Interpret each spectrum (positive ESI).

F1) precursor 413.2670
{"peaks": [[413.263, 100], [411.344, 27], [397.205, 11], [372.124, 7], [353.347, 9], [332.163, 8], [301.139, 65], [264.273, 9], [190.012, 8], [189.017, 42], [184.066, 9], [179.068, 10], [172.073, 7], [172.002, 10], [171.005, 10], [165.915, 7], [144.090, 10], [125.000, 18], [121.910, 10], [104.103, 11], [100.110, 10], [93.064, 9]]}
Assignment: Tentatively Dioctyl Phthalate, CCCCCCCCOC(=O)c1ccccc1C(=O)OCCCCCCCC or a related isomer (C24H38O4, [M+Na]+). tR 9.8 min.

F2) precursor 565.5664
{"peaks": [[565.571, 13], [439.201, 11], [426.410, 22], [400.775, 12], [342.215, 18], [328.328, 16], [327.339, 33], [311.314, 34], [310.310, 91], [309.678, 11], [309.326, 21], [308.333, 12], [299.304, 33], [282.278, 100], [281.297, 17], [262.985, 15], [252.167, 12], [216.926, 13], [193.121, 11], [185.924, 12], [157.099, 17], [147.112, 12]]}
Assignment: Tentative composition C36H73N2O2+. (p = 0.58). tR 10.6 min.
Structure candidates for C36H72N2O2 [M+H]+, most likely first: 32% N-[2-(hexadecanoylamino)ethyl]octadecanamide, CCCCCCCCCCCCCCCCCC(=O)NCCNC(=O)CCCCCCCCCCCCCCC; 6% N-[4-(hexadecanoylamino)butyl]hexadecanamide, CCCCCCCCCCCCCCCC(=O)NCCCCNC(=O)CCCCCCCCCCCCCCC; 62% not listed
Assigned peaks: 147.112 C6H15N2O2+; 193.121 C12H17O2+; 282.278 C18H36NO+; 299.304 C18H39N2O+; 309.326 C20H41N2+; 310.310 C20H40NO+; 565.571 C36H73N2O2+ (precursor)

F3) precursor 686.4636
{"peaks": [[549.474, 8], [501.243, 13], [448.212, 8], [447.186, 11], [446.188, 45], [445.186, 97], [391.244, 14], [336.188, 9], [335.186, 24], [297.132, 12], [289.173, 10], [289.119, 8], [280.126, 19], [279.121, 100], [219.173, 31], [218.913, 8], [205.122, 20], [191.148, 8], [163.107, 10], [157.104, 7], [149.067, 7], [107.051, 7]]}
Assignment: C40H64NO8+; most likely C40H60O8 as [M+NH4]+. No structure assigned. Likely class: Benzene and substituted derivatives. (p = 0.86). tR 9.3 min.
Structure candidates for C40H60O8 [M+NH4]+, most likely first: 8% CC(COC=O)(COC(=O)CCc1cc(C(C)(C)C)c(O)c(C(C)(C)C)c1)COC(=O)CCc1cc(C(C)(C)C)c(O)c(C(C)(C)C)c1; 4% CC(C)(C)c1cc(CCC(=O)OCC2(COC(=O)CCc3cc(C(C)(C)C)c(O)c(C(C)(C)C)c3)COCOC2)cc(C(C)(C)C)c1O (in silico); 88% not listed
Assigned peaks: 205.122 C13H17O2+; 219.173 C15H23O+; 279.121 C15H19O5+; 289.119 C20H17O2+; 297.132 C15H21O6+; 335.186 C19H27O5+; 391.244 C23H35O5+; 445.186 C24H29O8+; 501.243 C28H37O8+ (loss of C12H27N)

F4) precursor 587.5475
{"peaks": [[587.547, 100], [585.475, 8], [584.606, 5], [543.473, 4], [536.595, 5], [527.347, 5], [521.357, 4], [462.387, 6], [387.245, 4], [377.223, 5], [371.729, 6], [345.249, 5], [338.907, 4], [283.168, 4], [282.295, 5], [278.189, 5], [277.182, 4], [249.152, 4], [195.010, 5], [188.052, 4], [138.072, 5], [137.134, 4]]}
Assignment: Tentative composition C36H72N2NaO2+. Another ion of the same compound would help confirm this. tR 10.6 min.

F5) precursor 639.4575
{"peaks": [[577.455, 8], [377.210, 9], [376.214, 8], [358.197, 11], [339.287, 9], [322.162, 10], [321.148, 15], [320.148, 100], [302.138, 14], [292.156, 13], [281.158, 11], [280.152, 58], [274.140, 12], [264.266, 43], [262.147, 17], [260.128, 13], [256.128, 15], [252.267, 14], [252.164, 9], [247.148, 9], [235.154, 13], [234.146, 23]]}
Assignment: Tentative formulas, best first: C35H63N2O8+ (score 0.12, explains 93%). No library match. tR 9.6 min.

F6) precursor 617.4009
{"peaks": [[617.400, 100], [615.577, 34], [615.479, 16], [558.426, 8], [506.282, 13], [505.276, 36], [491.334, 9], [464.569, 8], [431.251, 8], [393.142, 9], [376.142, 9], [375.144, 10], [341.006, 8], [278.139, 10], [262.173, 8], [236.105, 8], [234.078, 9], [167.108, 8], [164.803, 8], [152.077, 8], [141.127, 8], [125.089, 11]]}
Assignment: By mass alone: 167.108 C10H15O2+. No formula scored well. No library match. tR 10.0 min.

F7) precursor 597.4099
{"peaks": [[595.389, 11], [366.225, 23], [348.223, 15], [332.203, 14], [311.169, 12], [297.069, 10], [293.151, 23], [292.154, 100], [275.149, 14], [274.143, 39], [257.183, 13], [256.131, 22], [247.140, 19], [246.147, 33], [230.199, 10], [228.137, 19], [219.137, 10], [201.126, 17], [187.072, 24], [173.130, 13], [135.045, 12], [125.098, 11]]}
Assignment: Tentative formulas, best first: C32H57N2O8+ (score 0.11, explains 92%). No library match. tR 9.0 min.

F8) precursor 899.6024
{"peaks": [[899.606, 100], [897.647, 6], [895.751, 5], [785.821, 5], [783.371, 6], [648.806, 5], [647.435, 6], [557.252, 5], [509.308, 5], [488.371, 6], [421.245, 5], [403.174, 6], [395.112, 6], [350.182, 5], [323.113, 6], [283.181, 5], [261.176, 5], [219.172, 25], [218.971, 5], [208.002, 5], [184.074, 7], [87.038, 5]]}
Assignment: Tentative composition C56H83O9+. Another ion of the same compound would help confirm this. tR 10.1 min.

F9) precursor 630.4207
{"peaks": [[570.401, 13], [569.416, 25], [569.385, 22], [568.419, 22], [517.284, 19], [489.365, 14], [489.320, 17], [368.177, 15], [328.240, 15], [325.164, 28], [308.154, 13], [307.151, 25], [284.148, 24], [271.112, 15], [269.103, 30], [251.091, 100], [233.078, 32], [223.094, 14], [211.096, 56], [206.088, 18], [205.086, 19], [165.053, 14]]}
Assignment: Tentative composition C33H60NO10+. (p = 0.57). tR 9.3 min.
Assigned peaks: 165.053 C9H9O3+; 205.086 C12H13O3+; 211.096 C11H15O4+; 251.091 C13H15O5+; 269.103 C13H17O6+; 271.112 C20H15O+; 284.148 C14H22NO5+; 307.151 C17H23O5+; 325.164 C17H25O6+; 568.419 C32H58NO7+ (loss of CH2O3); 570.401 C31H56NO8+ (loss of C2H4O2)

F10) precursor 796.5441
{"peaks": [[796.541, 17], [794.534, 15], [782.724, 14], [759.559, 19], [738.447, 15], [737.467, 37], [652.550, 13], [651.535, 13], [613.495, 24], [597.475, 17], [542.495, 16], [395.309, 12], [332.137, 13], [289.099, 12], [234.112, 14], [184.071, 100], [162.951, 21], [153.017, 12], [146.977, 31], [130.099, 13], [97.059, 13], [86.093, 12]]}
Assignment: Tentative composition C44H79NO9P+. A better scan would help confirm this. tR 10.0 min.

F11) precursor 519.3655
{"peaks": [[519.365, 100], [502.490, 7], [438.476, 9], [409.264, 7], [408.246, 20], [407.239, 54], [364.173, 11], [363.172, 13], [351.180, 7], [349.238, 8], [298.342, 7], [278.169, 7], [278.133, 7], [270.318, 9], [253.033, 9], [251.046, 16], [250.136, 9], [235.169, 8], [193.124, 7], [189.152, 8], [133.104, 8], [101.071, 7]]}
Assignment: Tentative composition C29H52NaO6+. A better scan would help confirm this. tR 10.4 min.

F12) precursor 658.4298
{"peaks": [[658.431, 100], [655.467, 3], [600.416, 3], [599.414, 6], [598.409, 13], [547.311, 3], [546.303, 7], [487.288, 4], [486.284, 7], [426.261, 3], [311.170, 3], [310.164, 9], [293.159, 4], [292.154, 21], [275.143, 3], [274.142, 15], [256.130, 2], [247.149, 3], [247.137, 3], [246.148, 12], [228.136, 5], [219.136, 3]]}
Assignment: Tentative composition C36H61NNaO8+. Another ion of the same compound would help confirm this. (p = 0.58). tR 9.8 min.
Assigned peaks: 246.148 C15H20NO2+; 256.130 C14H19NNaO2+; 292.154 C16H22NO4+; 426.261 C24H37NNaO4+; 486.284 C26H41NNaO6+ (loss of C10H20O2); 546.303 C28H45NNaO8+ (loss of C8H16); 600.416 C34H59NNaO6+ (loss of C2H2O2); 658.431 C36H61NNaO8+ (precursor)

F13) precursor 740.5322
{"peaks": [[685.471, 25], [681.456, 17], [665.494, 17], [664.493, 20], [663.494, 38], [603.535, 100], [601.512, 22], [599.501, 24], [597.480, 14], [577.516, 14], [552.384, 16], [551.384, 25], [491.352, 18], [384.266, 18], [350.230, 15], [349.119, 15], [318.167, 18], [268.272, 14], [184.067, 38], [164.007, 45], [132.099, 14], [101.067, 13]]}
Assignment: Neutral losses: C3H9N to 681.456, C2H5NO2 to 665.494. No formula scored well. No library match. tR 10.0 min.

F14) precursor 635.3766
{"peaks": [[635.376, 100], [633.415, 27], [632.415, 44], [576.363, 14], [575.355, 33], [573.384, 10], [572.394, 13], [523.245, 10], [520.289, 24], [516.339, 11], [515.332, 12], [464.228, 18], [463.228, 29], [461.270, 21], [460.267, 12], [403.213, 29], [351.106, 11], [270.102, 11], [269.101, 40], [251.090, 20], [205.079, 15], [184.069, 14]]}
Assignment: C33H56NaO10+; most likely C33H56O10 as [M+Na]+. No structure assigned. tR 9.0 min.

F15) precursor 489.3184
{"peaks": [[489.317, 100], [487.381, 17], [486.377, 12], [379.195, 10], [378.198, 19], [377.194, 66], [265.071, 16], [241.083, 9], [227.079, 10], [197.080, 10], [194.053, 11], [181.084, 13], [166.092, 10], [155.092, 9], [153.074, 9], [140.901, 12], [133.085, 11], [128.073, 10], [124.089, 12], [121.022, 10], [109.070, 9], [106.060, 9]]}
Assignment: Tentative composition C27H46NaO6+. Another ion of the same compound would help confirm this. tR 9.3 min.

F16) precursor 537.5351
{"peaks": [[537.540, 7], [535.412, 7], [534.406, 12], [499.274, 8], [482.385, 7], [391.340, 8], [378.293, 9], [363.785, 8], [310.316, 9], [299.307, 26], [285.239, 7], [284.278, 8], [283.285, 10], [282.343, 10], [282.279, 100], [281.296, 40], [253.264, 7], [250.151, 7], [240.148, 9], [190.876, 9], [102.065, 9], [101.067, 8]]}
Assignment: Tentative composition C34H69N2O2+. (p = 0.60). tR 10.6 min.
Structure candidates for C34H68N2O2 [M+H]+, most likely first: 31% N-[2-(hexadecanoylamino)ethyl]hexadecanamide, CCCCCCCCCCCCCCCC(=O)NCCNC(=O)CCCCCCCCCCCCCCC; 3% 2-hexyl-N-[2-(2-hexyldecanoylamino)ethyl]decanamide, CCCCCCCCC(CCCCCC)C(=O)NCCNC(=O)C(CCCCCC)CCCCCCCC; 66% not listed
Assigned peaks: 253.264 C16H33N2+; 281.296 C18H37N2+; 282.279 C18H36NO+; 299.307 C18H39N2O+; 537.540 C34H69N2O2+ (precursor)

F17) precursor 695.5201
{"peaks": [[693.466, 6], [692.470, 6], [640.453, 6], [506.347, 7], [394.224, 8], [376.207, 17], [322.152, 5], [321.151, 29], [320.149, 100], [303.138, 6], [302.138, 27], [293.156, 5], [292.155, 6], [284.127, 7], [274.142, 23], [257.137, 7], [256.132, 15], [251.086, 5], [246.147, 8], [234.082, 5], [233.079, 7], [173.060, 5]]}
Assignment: Tentative formulas, best first: C39H71N2O8+ (score 0.15, explains 86%). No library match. tR 10.4 min.

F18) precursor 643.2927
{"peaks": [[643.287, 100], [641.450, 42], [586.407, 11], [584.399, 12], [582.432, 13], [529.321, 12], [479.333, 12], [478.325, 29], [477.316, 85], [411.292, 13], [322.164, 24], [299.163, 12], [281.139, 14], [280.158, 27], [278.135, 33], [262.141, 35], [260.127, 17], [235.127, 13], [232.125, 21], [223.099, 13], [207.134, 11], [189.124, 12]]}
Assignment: Tentative composition C33H50NaO7P2+. Another ion of the same compound would help confirm this. tR 9.8 min.

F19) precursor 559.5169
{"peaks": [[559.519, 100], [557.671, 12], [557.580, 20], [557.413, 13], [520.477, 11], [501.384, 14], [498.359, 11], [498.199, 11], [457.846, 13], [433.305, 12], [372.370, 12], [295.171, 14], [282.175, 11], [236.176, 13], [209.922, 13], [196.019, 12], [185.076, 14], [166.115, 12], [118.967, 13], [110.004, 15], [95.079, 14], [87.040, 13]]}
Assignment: Tentative composition C34H68N2NaO2+. Another ion of the same compound would help confirm this. Some main peaks are unassigned, so the spectrum may be mixed. tR 10.5 min.

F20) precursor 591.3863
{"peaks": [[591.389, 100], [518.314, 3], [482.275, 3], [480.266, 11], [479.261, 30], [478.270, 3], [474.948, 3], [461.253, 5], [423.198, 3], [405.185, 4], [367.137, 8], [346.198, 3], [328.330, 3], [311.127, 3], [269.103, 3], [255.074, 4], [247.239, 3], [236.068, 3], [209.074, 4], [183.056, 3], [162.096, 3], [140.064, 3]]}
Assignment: Tentative composition C34H55O8+. A better scan would help confirm this. (p = 0.83). tR 9.6 min.
Assigned peaks: 269.103 C13H17O6+; 311.127 C19H19O4+; 367.137 C18H23O8+; 423.198 C22H31O8+ (loss of C12H24); 461.253 C26H37O7+ (loss of C8H18O); 479.261 C26H39O8+ (loss of C8H16); 591.389 C34H55O8+ (precursor)

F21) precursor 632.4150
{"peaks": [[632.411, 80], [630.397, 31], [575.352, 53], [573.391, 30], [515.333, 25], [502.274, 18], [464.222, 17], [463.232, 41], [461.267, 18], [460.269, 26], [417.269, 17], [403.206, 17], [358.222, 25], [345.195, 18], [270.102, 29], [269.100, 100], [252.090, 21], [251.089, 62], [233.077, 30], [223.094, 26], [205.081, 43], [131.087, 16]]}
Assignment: Tentative composition C36H58NO8+. A better scan would help confirm this. (p = 0.69). tR 9.0 min.
Assigned peaks: 223.094 C12H15O4+; 251.089 C13H15O5+; 269.100 C13H17O6+; 358.222 C18H32NO6+; 460.269 C26H38NO6+ (loss of C10H20O2); 463.232 C25H35O8+ (loss of C11H23N); 502.274 C28H40NO7+ (loss of C8H18O); 515.333 C31H47O6+ (loss of C5H11NO2); 575.352 C33H51O8+ (loss of C3H7N); 632.411 C36H58NO8+ (precursor)

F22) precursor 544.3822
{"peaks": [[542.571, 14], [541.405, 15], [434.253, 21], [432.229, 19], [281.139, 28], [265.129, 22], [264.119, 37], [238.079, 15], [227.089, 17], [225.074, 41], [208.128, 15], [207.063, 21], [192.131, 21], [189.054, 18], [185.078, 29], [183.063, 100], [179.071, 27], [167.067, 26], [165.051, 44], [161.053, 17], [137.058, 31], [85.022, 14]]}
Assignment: Tentative composition C29H54NO8+. A better scan would help confirm this. (p = 0.71). tR 9.5 min.
Assigned peaks: 137.058 C8H9O2+; 179.071 C10H11O3+; 183.063 C9H11O4+; 189.054 C11H9O3+; 207.063 C11H11O4+; 225.074 C11H13O5+; 227.089 C11H15O5+; 265.129 C11H21O7+; 281.139 C15H21O5+

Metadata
Species named by the depositors: Homo sapiens
Acquired on: maXis
Preparation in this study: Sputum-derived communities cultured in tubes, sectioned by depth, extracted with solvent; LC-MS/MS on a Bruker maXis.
Treatment: tobramycin
Material: sputum culture section
Project: 3D WinCF Tubes
